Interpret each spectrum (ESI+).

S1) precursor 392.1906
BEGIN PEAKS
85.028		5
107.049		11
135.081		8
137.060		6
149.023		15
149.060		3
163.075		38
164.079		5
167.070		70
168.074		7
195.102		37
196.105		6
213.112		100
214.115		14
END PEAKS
Tentatively Dihydrosyringin, COc1cc(CCCO)cc(OC)c1OC1OC(CO)C(O)C(O)C1O or a related isomer (C17H26O9, [M+NH4]+). Likely class: Organooxygen compounds. Retention 98 s.
Annotated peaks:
- 213.112 C11H17O4+ (C6H13NO5 lost)
- 195.102 C11H15O3+ (C6H15NO6 lost)
- 167.070 C9H11O3+
- 163.075 C10H11O2+
- 149.023 C8H5O3+
- 137.060 C8H9O2+
- 135.081 C9H11O+
- 107.049 C7H7O+
- 85.028 C4H5O2+
Structure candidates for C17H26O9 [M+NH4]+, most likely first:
- Dihydrosyringin, COc1cc(CCCO)cc(OC)c1OC1OC(CO)C(O)C(O)C1O (0.62)
- none of these (0.38)

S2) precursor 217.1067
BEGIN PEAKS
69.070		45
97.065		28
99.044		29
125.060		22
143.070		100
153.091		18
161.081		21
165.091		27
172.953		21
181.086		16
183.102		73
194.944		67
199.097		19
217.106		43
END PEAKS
C10H17O5+; most likely C10H16O5 as [M+H]+. No structure assigned. Retention 97 s.
Annotated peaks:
- 217.106 C10H17O5+ (precursor)
- 199.097 C10H15O4+ (H2O lost)
- 181.086 C10H13O3+ (2 H2O lost)
- 161.081 C7H13O4+ (C3H4O lost)
- 153.091 C9H13O2+ (CH2O2 + H2O lost)
- 143.070 C7H11O3+ (C3H6O2 lost)
- 125.060 C7H9O2+ (C3H8O3 lost)
- 99.044 C5H7O2+ (C5H10O3 lost)
- 97.065 C6H9O+ (C4H8O4 lost)
- 69.070 C5H9+ (C5H8O5 lost)

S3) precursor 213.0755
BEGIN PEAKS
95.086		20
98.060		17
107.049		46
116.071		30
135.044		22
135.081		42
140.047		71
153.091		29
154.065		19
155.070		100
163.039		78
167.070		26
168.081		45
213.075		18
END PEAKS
Tentatively Danielone, COc1cc(C(=O)CO)cc(OC)c1O (C10H12O5, [M+H]+). Retention 90 s.
Annotated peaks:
- 213.075 C10H13O5+ (precursor)
- 167.070 C9H11O3+ (CH2O2 lost)
- 163.039 C9H7O3+ (CH6O2 lost)
- 155.070 C8H11O3+ (C2H2O2 lost)
- 135.081 C9H11O+ (CH2O4 lost)
- 135.044 C8H7O2+ (C2H6O3 lost)
- 107.049 C7H7O+ (C3H6O4 lost)
- 95.086 C7H11+ (C3H2O5 lost)
Structure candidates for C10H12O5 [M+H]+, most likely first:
- Danielone, COc1cc(C(=O)CO)cc(OC)c1O (0.63)
- none of these (0.37)

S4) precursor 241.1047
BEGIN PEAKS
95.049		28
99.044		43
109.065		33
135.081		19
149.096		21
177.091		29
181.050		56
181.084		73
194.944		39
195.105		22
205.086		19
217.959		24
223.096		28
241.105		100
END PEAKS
Tentative composition C12H17O5+. Retention 92 s.
Annotated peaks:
- 241.105 C12H17O5+ (precursor)
- 223.096 C12H15O4+ (H2O lost)
- 205.086 C12H13O3+ (2 H2O lost)
- 181.084 C10H13O3+ (C2H4O2 lost)
- 181.050 C9H9O4+ (C3H8O lost)
- 177.091 C11H13O2+ (CH2O2 + H2O lost)
- 149.096 C10H13O+ (C2H4O4 lost)
- 135.081 C9H11O+ (C3H6O4 lost)
- 109.065 C7H9O+ (C5H8O4 lost)
- 99.044 C5H7O2+ (C7H10O3 lost)
- 95.049 C6H7O+ (C6H10O4 lost)

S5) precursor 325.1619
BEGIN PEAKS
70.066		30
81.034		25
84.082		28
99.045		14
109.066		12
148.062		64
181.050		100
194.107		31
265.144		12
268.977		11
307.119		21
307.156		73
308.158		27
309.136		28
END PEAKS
By mass alone: 84.082 C5H10N+, 70.066 C4H8N+. Often a marker: 84.082 (lysine or pipecolate immonium), 70.066 (proline immonium); isomers are possible. Retention 95 s.

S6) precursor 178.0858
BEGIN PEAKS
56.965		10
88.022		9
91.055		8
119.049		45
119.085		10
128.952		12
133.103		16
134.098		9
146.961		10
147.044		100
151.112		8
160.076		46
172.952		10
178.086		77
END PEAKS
C10H12NO2+; most likely C10H11NO2 as [M+H]+. No structure assigned. This scan alone may not settle the call. Retention 93 s.
Annotated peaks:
- 178.086 C10H12NO2+ (precursor)
- 160.076 C10H10NO+ (H2O lost)
- 147.044 C9H7O2+ (CH5N lost)
- 119.085 C9H11+ (CHNO2 lost)
- 119.049 C8H7O+ (C2H5NO lost)
- 91.055 C7H7+ (C3H5NO2 lost)

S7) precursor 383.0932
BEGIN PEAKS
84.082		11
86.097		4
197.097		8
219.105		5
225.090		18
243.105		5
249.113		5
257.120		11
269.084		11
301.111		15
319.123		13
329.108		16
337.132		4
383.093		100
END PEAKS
By mass alone: 86.097 C5H12N+, 84.082 C5H10N+. Often a marker: 86.097 (leucine or isoleucine immonium), 84.082 (lysine or pipecolate immonium); isomers are possible. Retention 92 s.

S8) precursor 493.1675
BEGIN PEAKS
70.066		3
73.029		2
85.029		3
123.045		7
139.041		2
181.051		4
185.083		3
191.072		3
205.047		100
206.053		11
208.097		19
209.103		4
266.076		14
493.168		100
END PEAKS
C22H30NaO11+; most likely C22H30O11 as [M+Na]+. No structure assigned. This scan alone may not settle the call. Retention 92 s.
Annotated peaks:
- 493.168 C22H30NaO11+ (precursor)
- 205.047 C9H10NaO4+
- 123.045 C7H7O2+
Structure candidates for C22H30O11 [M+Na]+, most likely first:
- COc1cc(C(O)C(CO)Oc2c(OC)cc(C(O)C(O)CO)cc2OC)cc(OC)c1O (in silico) (0.16)
- none of these (0.84)

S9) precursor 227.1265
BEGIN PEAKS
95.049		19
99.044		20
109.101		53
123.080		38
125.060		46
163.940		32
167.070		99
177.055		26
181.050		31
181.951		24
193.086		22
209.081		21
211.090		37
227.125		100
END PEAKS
Ranked ion formulas (unconfirmed): C12H19O4+ (score 0.16, explains 69%). By mass alone: 109.101 C8H13+. Retention 95 s.

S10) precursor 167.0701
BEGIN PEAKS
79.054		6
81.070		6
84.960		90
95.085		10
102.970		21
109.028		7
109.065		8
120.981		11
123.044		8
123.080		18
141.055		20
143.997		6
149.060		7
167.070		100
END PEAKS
Composition C9H11O3+; not identified further. This scan alone may not settle the call. Retention 99 s.

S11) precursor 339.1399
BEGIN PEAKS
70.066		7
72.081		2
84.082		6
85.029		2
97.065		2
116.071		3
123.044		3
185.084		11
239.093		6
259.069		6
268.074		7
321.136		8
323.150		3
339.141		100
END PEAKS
By mass alone: 116.071 C5H10NO2+, 85.029 C4H5O2+, 84.082 C5H10N+, 72.081 C4H10N+, 70.066 C4H8N+. Often a marker: 84.082 (lysine or pipecolate immonium), 70.066 (proline immonium); isomers are possible. Retention 95 s.

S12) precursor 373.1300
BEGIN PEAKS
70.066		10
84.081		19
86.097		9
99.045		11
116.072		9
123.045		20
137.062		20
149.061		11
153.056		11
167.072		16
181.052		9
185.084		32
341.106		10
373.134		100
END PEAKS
Precursor loses CH4O to 341.106. By mass alone: 116.072 C5H10NO2+, 86.097 C5H12N+, 84.081 C5H10N+, 70.066 C4H8N+. Often a marker: 86.097 (leucine or isoleucine immonium), 84.081 (lysine or pipecolate immonium), 70.066 (proline immonium); isomers are possible. Retention 99 s.

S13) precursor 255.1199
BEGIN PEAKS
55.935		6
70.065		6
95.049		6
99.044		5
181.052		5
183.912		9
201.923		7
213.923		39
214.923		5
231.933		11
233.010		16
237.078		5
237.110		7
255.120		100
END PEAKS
Precursor loses H2O to 237.110. By mass alone: 70.065 C4H8N+. Retention 91 s.

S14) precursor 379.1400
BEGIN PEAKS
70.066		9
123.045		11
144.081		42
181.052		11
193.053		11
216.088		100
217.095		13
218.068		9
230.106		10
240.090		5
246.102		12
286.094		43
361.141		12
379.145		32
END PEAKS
Ranked ion formulas (unconfirmed): C20H19N4O4+ (score 0.14, explains 95%). By mass alone: 144.081 C10H10N+, 70.066 C4H8N+. Retention 89 s.

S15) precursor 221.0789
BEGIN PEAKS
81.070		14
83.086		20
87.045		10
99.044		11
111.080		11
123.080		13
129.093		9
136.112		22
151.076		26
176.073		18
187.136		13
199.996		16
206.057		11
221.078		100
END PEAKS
Composition C10H14NaO4+; not identified further. This scan alone may not settle the call. Retention 100 s.

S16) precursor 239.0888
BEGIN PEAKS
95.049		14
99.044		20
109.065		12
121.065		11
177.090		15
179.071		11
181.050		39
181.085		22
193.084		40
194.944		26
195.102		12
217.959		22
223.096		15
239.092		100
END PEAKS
Precursor loses CH2O2 to 193.084. Retention 93 s.

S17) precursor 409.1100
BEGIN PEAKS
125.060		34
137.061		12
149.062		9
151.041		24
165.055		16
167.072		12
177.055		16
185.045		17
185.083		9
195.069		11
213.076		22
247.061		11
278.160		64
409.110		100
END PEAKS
Composition C17H22NaO10+; not identified further. This ion alone may not settle the call. Retention 100 s.

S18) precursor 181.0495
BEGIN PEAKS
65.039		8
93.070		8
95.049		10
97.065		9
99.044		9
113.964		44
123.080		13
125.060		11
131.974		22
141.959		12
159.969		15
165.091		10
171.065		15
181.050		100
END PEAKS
Composition C9H9O4+; not identified further. Some main peaks are unassigned, so the spectrum may be mixed. Retention 95 s.

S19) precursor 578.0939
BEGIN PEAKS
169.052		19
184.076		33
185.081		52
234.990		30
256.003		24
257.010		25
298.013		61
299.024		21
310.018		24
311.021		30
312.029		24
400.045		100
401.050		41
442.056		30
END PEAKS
Ranked ion formulas (unconfirmed): C25H24NO13S+ (score 0.32, explains 100%). Retention 100 s.

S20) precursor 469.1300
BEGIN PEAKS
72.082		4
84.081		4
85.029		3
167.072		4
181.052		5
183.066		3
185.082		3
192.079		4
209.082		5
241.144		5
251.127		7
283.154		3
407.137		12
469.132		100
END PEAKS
By mass alone: 85.029 C4H5O2+, 84.081 C5H10N+, 72.082 C4H10N+. Often a marker: 84.081 (lysine or pipecolate immonium); isomers are possible. Retention 98 s.

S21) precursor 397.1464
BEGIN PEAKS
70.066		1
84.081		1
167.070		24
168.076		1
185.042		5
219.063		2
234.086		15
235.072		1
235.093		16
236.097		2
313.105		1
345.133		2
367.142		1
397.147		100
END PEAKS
Tentatively Dihydrosyringin, COc1cc(CCCO)cc(OC)c1OC1OC(CO)C(O)C(O)C1O or a related isomer (C17H26O9, [M+Na]+). Retention 98 s.
Annotated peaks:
- 397.147 C17H26NaO9+ (precursor)
- 235.093 C11H16NaO4+ (C6H10O5 lost)
- 219.063 C10H12NaO4+ (C7H14O5 lost)
- 185.042 C6H10NaO5+
- 167.070 C9H11O3+
Structure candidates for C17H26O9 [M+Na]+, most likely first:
- Dihydrosyringin, COc1cc(CCCO)cc(OC)c1OC1OC(CO)C(O)C(O)C1O (0.41)
- none of these (0.59)

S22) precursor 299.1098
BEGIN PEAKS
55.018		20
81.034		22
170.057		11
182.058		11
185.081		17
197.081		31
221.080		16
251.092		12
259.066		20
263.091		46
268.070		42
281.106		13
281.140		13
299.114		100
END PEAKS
Tentative composition C14H19O7+. This scan alone may not settle the call. Retention 97 s.
Annotated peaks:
- 299.114 C14H19O7+ (precursor)
- 263.091 C14H15O5+ (2 H2O lost)
- 251.092 C13H15O5+ (CH4O2 lost)
- 221.080 C12H13O4+ (C2H6O3 lost)
- 197.081 C10H13O4+ (C4H6O3 lost)
- 185.081 C9H13O4+ (C5H6O3 lost)
- 81.034 C5H5O+
- 55.018 C3H3O+

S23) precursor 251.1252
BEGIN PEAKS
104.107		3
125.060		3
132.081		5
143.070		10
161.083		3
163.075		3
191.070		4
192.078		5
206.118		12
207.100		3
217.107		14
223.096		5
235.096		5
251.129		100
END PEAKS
By mass alone: 132.081 C9H10N+, 104.107 C5H14NO+. Often a marker: 104.107 (choline); isomers are possible. Retention 97 s.

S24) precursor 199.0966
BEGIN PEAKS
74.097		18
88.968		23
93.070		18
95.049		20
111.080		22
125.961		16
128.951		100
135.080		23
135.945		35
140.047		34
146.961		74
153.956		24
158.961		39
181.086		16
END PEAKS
Composition C10H15O4+; not identified further. This scan alone may not settle the call. Some main peaks are unassigned, so the spectrum may be mixed. Retention 94 s.

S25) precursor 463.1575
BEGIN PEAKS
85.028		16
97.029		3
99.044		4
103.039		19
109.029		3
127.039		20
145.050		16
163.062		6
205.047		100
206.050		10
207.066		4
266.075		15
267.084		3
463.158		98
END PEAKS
C21H28NaO10+; most likely C21H28O10 as [M+Na]+. No structure assigned. This scan alone may not settle the call. Retention 92 s.
Annotated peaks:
- 463.158 C21H28NaO10+ (precursor)
- 207.066 C11H11O4+
- 205.047 C9H10NaO4+
- 145.050 C6H9O4+
- 127.039 C6H7O3+
- 103.039 C4H7O3+
- 85.028 C4H5O2+
Structure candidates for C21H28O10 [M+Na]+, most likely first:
- COc1cc(C(O)C(CO)Oc2c(OC)cc(C(O)C(O)CO)cc2OC)ccc1O (0.17)
- none of these (0.83)

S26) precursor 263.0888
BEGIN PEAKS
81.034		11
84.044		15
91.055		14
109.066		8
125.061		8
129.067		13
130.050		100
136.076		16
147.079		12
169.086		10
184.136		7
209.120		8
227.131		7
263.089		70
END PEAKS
Tentative composition C12H16NaO5+. This scan alone may not settle the call. Some main peaks are unassigned, so the spectrum may be mixed. Retention 95 s.

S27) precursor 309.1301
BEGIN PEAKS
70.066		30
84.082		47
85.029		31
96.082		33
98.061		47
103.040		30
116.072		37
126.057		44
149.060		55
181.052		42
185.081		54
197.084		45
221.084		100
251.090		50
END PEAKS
By mass alone: 98.061 C5H8NO+, 96.082 C6H10N+, 85.029 C4H5O2+, 84.082 C5H10N+, 70.066 C4H8N+. Often a marker: 84.082 (lysine or pipecolate immonium), 70.066 (proline immonium); isomers are possible. Retention 94 s.

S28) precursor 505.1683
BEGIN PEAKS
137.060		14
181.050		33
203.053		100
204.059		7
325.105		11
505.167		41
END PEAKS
Tentatively Hovetrichoside A, COc1cc(C(CO)C(OC2OC(CO)C(O)C(O)C2O)c2ccc(O)c(OC)c2)ccc1O or a related isomer (C23H30O11, [M+Na]+). Retention 90 s.
Annotated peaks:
- 505.167 C23H30NaO11+ (precursor)
- 325.105 C17H18NaO5+ (C6H12O6 lost)
- 203.053 C6H12NaO6+
- 181.050 C9H9O4+
- 137.060 C8H9O2+
Structure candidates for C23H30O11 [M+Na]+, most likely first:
- Hovetrichoside A, COc1cc(C(CO)C(OC2OC(CO)C(O)C(O)C2O)c2ccc(O)c(OC)c2)ccc1O (0.60)
- none of these (0.40)

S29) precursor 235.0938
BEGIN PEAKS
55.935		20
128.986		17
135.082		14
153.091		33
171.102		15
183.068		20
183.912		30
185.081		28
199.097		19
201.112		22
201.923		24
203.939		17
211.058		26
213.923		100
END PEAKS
Composition C13H15O4+; not identified further. Possibly formed in the source. Some main peaks are unassigned, so the spectrum may be mixed. Retention 93 s.

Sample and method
Species: Homo sapiens
MS platform: Q Exactive
Preparation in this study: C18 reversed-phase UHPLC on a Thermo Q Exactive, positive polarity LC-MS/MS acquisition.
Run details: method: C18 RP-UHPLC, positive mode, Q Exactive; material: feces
Study: ONR HumanStudy
